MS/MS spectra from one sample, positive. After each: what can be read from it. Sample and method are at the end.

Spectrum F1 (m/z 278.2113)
- 55.055 ; intensité 5 C4H7+
- 83.049 ; intensité 3 C5H7O+
- 97.065 ; intensité 2 C6H9O+
- 101.060 ; intensité 9 C5H9O2+
- 120.081 ; intensité 2 C8H10N+
- 124.076 ; intensité 2 C7H10NO+
- 124.087 ; intensité 1
- 149.023 ; intensité 6
- 155.034 ; intensité 3
- 178.159 ; intensité 29 C12H20N+
- 179.163 ; intensité 4
- 205.087 ; intensité 3
- 211.097 ; intensité 4
- 219.077 ; intensité 2
- 234.112 ; intensité 2
- 260.092 ; intensité 2
- 261.123 ; intensité 3
- 278.212 ; intensité 100 C17H28NO2+ (precursor)
Interpretation: C17H28NO2+; most likely C17H27NO2 as [M+H]+. No structure assigned. It comes off at 3.1 min.
Structure candidates for C17H27NO2 [M+H]+, most likely first: 0.10 4-[2,4-di(propan-2-yl)anilino]pentanoic acid, CC(CCC(=O)O)Nc1ccc(C(C)C)cc1C(C)C; 0.90 not listed

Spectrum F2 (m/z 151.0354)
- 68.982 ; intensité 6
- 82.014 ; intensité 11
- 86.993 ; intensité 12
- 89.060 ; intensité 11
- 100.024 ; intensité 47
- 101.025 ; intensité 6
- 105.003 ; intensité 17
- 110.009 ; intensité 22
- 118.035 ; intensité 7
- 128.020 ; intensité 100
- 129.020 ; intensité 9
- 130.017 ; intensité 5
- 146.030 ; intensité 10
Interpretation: Reads as magnesium adduct ion (MgC5H7N2O2+). It comes off at 3.1 min.

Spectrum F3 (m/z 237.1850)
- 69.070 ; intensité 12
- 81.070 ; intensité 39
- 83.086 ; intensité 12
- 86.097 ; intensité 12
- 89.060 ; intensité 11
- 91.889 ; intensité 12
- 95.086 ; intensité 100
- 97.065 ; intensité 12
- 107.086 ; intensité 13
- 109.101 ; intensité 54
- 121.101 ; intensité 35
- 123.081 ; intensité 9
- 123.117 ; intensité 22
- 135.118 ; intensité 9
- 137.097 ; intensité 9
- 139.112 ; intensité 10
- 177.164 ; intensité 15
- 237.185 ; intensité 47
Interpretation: Neutral losses: C2H4O2 to 177.164. By mass alone: 139.112 C9H15O+, 123.117 C9H15+, 123.081 C8H11O+, 121.101 C9H13+, 109.101 C8H13+, 107.086 C8H11+, 97.065 C6H9O+, 95.086 C7H11+, 89.060 C4H9O2+, 86.097 C5H12N+, 83.086 C6H11+, 81.070 C6H9+, 69.070 C5H9+. It comes off at 3.2 min.

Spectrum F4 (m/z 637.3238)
- 70.065 ; intensité 4 C4H8N+
- 180.102 ; intensité 7 C10H14NO2+
- 271.144 ; intensité 5 C16H19N2O2+
- 343.165 ; intensité 34 C19H23N2O4+
- 344.173 ; intensité 100 C19H24N2O4+•
- 345.177 ; intensité 23
- 346.181 ; intensité 4
Interpretation: Tentative composition C34H45N4O8+. This ion alone may not settle the call. It comes off at 3.2 min.

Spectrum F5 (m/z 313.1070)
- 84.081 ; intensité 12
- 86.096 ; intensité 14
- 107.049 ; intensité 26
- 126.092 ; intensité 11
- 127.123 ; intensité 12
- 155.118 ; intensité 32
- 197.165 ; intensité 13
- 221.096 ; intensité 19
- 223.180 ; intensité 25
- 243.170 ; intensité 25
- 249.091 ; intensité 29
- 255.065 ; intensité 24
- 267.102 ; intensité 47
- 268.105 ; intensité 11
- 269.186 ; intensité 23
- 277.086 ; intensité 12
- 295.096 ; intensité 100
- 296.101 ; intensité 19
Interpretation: Neutral losses: H2O to 295.096, 2 H2O to 277.086, CH2O2 to 267.102, CH2O2 + H2O to 249.091. Ranked ion formulas (unconfirmed): C10H21N2O7S+ (score 0.51, explains 71%). The first would be C10H20N2O7S as [M+H]+. Under C10H21N2O7S+: peaks explained: 295.096 C10H19N2O6S+, 277.086 C10H17N2O5S+, 267.102 C9H19N2O5S+, 255.065 C7H15N2O6S+, 249.091 C9H17N2O4S+, 221.096 C8H17N2O3S+, 155.118 C8H15N2O+, 127.123 C7H15N2+, 126.092 C7H12NO+, 107.049 C7H7O+, 86.096 C5H12N+, 84.081 C5H10N+. It comes off at 3.2 min.

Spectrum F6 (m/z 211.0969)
- 83.086 ; intensité 4
- 105.034 ; intensité 54 C7H5O+ benzoyl
- 106.037 ; intensité 4
- 126.092 ; intensité 8
- 147.117 ; intensité 6
- 149.060 ; intensité 100 C9H9O2+ (*CCOC(=O)c1ccccc1)
- 150.063 ; intensité 11
Interpretation: Likely 2-(2-Hydroxyethoxy)ethyl benzoate, O=C(OCCOCCO)c1ccccc1 (C11H14O4, [M+H]+). It comes off at 3.2 min.
Structure candidates for C11H14O4 [M+H]+, most likely first: 0.74 2-(2-Hydroxyethoxy)ethyl benzoate, O=C(OCCOCCO)c1ccccc1; 0.26 not listed

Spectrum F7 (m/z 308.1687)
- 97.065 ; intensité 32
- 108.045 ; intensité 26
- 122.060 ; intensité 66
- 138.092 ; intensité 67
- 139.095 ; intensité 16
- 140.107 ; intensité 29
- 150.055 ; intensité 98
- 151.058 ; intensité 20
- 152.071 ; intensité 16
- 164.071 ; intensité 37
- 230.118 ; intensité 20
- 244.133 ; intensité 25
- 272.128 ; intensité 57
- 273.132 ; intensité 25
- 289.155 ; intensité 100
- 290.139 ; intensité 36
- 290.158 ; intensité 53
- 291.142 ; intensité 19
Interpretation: Tentative composition C16H23N2O4+. The selected precursor is its M+1 isotope peak. It comes off at 3.2 min.

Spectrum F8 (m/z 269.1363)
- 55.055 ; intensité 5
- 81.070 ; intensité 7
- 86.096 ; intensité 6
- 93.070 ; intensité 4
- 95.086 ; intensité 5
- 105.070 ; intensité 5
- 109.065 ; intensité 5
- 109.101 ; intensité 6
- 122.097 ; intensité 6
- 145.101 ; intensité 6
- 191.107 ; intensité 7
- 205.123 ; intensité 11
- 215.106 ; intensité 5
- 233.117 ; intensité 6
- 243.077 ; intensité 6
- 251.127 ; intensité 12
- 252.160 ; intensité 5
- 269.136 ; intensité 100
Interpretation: By mass alone: 145.101 C11H13+, 122.097 C8H12N+, 109.101 C8H13+, 105.070 C8H9+, 95.086 C7H11+, 93.070 C7H9+, 86.096 C5H12N+, 81.070 C6H9+, 55.055 C4H7+. It comes off at 3.2 min.

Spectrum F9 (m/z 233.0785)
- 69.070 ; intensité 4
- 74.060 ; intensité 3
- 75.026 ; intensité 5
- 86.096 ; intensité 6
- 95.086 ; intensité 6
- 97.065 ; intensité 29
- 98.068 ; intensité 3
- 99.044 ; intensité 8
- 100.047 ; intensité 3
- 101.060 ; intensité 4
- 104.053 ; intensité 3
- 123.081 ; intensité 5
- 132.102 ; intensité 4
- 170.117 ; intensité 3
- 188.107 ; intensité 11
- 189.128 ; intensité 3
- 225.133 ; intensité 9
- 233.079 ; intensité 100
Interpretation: By mass alone: 123.081 C8H11O+, 101.060 C5H9O2+, 99.044 C5H7O2+, 97.065 C6H9O+, 95.086 C7H11+, 86.096 C5H12N+, 74.060 C3H8NO+, 69.070 C5H9+. It comes off at 3.2 min.

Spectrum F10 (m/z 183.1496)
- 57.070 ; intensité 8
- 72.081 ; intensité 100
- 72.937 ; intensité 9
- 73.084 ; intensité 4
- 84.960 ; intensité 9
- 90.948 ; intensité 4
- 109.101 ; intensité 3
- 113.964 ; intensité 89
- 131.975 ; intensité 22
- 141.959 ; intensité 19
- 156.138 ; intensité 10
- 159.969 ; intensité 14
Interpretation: C10H19N2O+; most likely C10H18N2O as [M+H]+. No structure assigned. Much of the strong signal is not assigned to this ion. It comes off at 3.2 min.

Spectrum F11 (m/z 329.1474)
- 67.055 ; intensité 7 C5H7+
- 69.070 ; intensité 9 C5H9+
- 71.049 ; intensité 7 C4H7O+
- 81.070 ; intensité 14 C6H9+
- 86.096 ; intensité 9 C5H12N+
- 95.086 ; intensité 9 C7H11+
- 105.070 ; intensité 7 C8H9+
- 109.065 ; intensité 8 C7H9O+
- 121.101 ; intensité 7 C9H13+
- 123.081 ; intensité 11 C8H11O+
- 145.101 ; intensité 7 C11H13+
- 159.117 ; intensité 8 C12H15+
- 266.175 ; intensité 11
- 267.101 ; intensité 7
- 275.201 ; intensité 16
- 293.211 ; intensité 11
- 295.097 ; intensité 17
- 329.147 ; intensité 100 C16H22N2NaO4+ (precursor)
Interpretation: Ion formula C16H22N2NaO4+; adduct and structure open. This ion alone may not settle the call. It comes off at 3.2 min.

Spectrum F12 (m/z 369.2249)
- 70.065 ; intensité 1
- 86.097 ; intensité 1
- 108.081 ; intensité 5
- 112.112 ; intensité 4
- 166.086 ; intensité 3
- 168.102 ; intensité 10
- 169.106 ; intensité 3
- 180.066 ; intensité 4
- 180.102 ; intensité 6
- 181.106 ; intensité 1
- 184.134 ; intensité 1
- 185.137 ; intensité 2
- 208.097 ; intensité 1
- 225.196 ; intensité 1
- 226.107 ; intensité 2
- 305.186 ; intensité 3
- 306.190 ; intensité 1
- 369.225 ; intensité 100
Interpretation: By mass alone: 112.112 C7H14N+, 108.081 C7H10N+, 86.097 C5H12N+, 70.065 C4H8N+. It comes off at 3.2 min.

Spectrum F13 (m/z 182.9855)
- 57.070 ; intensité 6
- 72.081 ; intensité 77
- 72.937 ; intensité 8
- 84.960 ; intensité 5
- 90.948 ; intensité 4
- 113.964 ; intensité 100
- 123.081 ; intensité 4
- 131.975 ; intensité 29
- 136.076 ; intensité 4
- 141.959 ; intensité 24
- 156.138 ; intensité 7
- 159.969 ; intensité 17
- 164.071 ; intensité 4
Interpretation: Reads as iron adduct ion (FeC5H7N2O2+). It comes off at 3.2 min.

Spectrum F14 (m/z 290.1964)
- 81.070 ; intensité 20 C6H9+
- 95.086 ; intensité 18 C7H11+
- 97.065 ; intensité 18 C6H9O+
- 100.076 ; intensité 16 C5H10NO+
- 101.060 ; intensité 26 C5H9O2+
- 123.081 ; intensité 15 C8H11O+
- 130.066 ; intensité 24 C9H8N+
- 133.065 ; intensité 21 C9H9O+
- 147.081 ; intensité 15 C10H11O+
- 166.087 ; intensité 17
- 172.076 ; intensité 15
- 237.149 ; intensité 24 C14H21O3+ loss of 2 H2O + NH3
- 271.181 ; intensité 33
- 272.128 ; intensité 100
- 272.185 ; intensité 19
- 273.134 ; intensité 17
- 273.187 ; intensité 16
- 290.195 ; intensité 55 C14H28NO5+ (precursor)
Interpretation: Tentative composition C14H28NO5+. This ion alone may not settle the call. It comes off at 3.2 min.

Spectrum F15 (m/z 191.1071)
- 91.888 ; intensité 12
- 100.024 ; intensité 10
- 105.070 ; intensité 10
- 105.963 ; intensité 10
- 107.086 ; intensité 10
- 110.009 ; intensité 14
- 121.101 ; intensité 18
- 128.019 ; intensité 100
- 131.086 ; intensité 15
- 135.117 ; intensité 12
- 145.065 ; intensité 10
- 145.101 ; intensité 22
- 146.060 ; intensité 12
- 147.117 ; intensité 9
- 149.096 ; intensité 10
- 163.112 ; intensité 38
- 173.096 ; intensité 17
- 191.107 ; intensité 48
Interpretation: Tentative composition C12H15O2+. It comes off at 3.2 min.

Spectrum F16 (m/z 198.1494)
- 55.055 ; intensité 16 C4H7+
- 69.070 ; intensité 9 C5H9+
- 74.097 ; intensité 7 C4H12N+
- 83.086 ; intensité 32 C6H11+
- 93.070 ; intensité 7 C7H9+
- 95.086 ; intensité 7 C7H11+
- 97.065 ; intensité 8 C6H9O+
- 106.992 ; intensité 10
- 107.086 ; intensité 7 C8H11+ loss of C3H9NO2
- 121.101 ; intensité 6 C9H13+ loss of C2H7NO2
- 125.003 ; intensité 15
- 126.092 ; intensité 100 C7H12NO+ loss of C4H8O
- 128.951 ; intensité 11
- 135.117 ; intensité 15 C10H15+ loss of CH5NO2
- 152.143 ; intensité 8 C10H18N+ loss of CH2O2
- 153.128 ; intensité 8 C10H17O+ loss of CH3NO
- 158.003 ; intensité 12
- 198.149 ; intensité 24 C11H20NO2+ (precursor)
Interpretation: Tentative composition C11H20NO2+. It comes off at 3.3 min.

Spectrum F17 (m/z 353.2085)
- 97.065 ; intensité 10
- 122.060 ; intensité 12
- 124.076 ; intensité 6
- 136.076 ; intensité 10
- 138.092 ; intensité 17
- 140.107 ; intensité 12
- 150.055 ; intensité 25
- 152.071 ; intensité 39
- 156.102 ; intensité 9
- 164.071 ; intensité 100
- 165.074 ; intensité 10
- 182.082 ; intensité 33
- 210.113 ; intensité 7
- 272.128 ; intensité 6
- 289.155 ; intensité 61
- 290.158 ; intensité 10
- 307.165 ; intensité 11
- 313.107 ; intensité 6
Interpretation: By mass alone: 156.102 C8H14NO2+, 152.071 C8H10NO2+, 140.107 C8H14NO+, 138.092 C8H12NO+, 136.076 C8H10NO+, 124.076 C7H10NO+, 122.060 C7H8NO+, 97.065 C6H9O+. It comes off at 3.3 min.

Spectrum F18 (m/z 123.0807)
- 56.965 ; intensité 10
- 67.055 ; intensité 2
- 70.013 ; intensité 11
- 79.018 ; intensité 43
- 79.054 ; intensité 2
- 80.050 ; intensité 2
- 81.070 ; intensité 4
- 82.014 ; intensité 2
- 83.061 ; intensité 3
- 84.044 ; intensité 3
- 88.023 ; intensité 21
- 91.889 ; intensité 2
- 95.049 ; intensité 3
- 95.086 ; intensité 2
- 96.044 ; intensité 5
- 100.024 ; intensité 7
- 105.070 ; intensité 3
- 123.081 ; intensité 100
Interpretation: C8H11O+; most likely C8H10O as [M+H]+. No structure assigned. It comes off at 3.3 min.

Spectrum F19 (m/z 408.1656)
- 271.097 ; intensité 6 C16H15O4+
- 281.081 ; intensité 8 C17H13O4+
- 313.107 ; intensité 51 C18H17O5+ loss of C2H9NO3
- 314.110 ; intensité 11
- 355.118 ; intensité 100 C20H19O6+ loss of 2 H2O + NH3
- 356.121 ; intensité 24
- 373.128 ; intensité 12 C20H21O7+ loss of H2O + NH3
- 374.131 ; intensité 3
Interpretation: Tentatively COc1cc(CCC(=O)O)cc(-c2cc(CCC(=O)O)cc(OC)c2O)c1O (C20H22O8, [M+NH4]+). Class: Phenylpropanoic acids. It comes off at 3.3 min.
Structure candidates for C20H22O8 [M+NH4]+, most likely first: 0.64 COc1cc(CCC(=O)O)cc(-c2cc(CCC(=O)O)cc(OC)c2O)c1O; 0.36 not listed

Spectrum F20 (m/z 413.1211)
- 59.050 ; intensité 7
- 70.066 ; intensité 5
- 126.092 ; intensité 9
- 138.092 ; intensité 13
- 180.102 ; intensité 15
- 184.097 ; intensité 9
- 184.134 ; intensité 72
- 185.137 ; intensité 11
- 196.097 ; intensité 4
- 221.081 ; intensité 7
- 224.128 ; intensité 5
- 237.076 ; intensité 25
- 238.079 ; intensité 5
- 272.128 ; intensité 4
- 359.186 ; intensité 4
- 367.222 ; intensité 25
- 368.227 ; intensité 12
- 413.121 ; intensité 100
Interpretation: Tentative composition C20H22NaO8+. This scan alone may not settle the call. Much of the strong signal is not assigned to this ion. It comes off at 3.3 min.

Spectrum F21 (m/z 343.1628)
- 89.060 ; intensité 1
- 91.889 ; intensité 1
- 95.085 ; intensité 1 C7H11+
- 131.086 ; intensité 1 C10H11+
- 139.039 ; intensité 1 C7H7O3+
- 148.074 ; intensité 4 C7H11NNaO+
- 151.112 ; intensité 1 C10H15O+
- 164.107 ; intensité 1 C10H14NO+
- 202.084 ; intensité 16 C10H13NNaO2+
- 273.185 ; intensité 1
- 289.180 ; intensité 1
- 291.196 ; intensité 1
- 297.157 ; intensité 4 C16H22N2NaO2+ loss of CH2O2
- 315.168 ; intensité 6 C16H24N2NaO3+ loss of CO
- 316.170 ; intensité 1
- 325.152 ; intensité 2 C17H22N2NaO3+ loss of H2O
- 327.168 ; intensité 4
- 343.163 ; intensité 100 C17H24N2NaO4+ (precursor)
Interpretation: C17H24N2NaO4+; most likely C17H24N2O4 as [M+Na]+. No structure assigned. It comes off at 3.3 min.
Structure candidates for C17H24N2O4 [M+Na]+, most likely first: 0.25 COC(=O)C(Cc1ccccc1)NC(=O)C(CC(C)C)NC=O; 0.03 5-formamido-6-oxo-6-(4-phenylbutylamino)hexanoic acid, O=CNC(CCCC(=O)O)C(=O)NCCCCc1ccccc1; 0.72 not listed

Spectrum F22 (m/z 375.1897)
- 62.060 ; intensité 8 C2H8NO+
- 81.070 ; intensité 6 C6H9+
- 85.065 ; intensité 4 C5H9O+
- 91.887 ; intensité 4
- 107.086 ; intensité 4 C8H11+
- 109.101 ; intensité 5 C8H13+
- 110.072 ; intensité 7
- 121.102 ; intensité 4 C9H13+
- 148.074 ; intensité 5 C7H11NNaO+
- 156.077 ; intensité 22
- 167.107 ; intensité 4 C10H15O2+
- 204.063 ; intensité 44 C9H11NNaO3+
- 205.067 ; intensité 4
- 219.174 ; intensité 31 C15H23O+
- 220.178 ; intensité 8
- 232.096 ; intensité 4
- 259.181 ; intensité 6 C16H23N2O+
- 375.190 ; intensité 100 C18H28N2NaO5+ (precursor)
Interpretation: Tentative composition C18H28N2NaO5+. This ion alone may not settle the call. It comes off at 3.3 min.

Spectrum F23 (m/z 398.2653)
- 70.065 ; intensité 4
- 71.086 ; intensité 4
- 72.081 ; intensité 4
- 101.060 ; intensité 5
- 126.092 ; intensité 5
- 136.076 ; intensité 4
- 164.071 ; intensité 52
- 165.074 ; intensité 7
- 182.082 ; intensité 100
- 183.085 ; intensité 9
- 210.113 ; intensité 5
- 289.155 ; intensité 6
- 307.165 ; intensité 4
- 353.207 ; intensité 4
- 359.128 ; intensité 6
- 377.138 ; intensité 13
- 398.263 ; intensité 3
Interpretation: Ranked ion formulas (unconfirmed): C20H36N3O5+ (score 0.46, explains 77%). It comes off at 3.3 min.

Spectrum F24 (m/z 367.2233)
- 59.049 ; intensité 7 C3H7O+
- 95.086 ; intensité 4
- 97.065 ; intensité 3
- 110.060 ; intensité 8 C6H8NO+
- 110.097 ; intensité 3
- 126.092 ; intensité 8 C7H12NO+
- 138.092 ; intensité 19 C8H12NO+
- 140.107 ; intensité 6 C8H14NO+
- 154.123 ; intensité 6 C9H16NO+
- 156.102 ; intensité 3
- 184.097 ; intensité 10 C9H14NO3+
- 184.134 ; intensité 100 C10H18NO2+
- 185.137 ; intensité 12
- 349.213 ; intensité 3
- 367.225 ; intensité 11 C19H31N2O5+ (precursor)
Interpretation: Ion formula C19H31N2O5+; adduct and structure open. This scan alone may not settle the call. It comes off at 3.3 min.

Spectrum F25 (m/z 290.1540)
- 91.054 ; intensité 1 C7H7+
- 246.128 ; intensité 11 C18H16N+ loss of C2H4O
- 247.131 ; intensité 2
- 272.128 ; intensité 1
- 290.154 ; intensité 100 C20H20NO+ (precursor)
Interpretation: Tentative composition C20H20NO+. It comes off at 3.3 min.
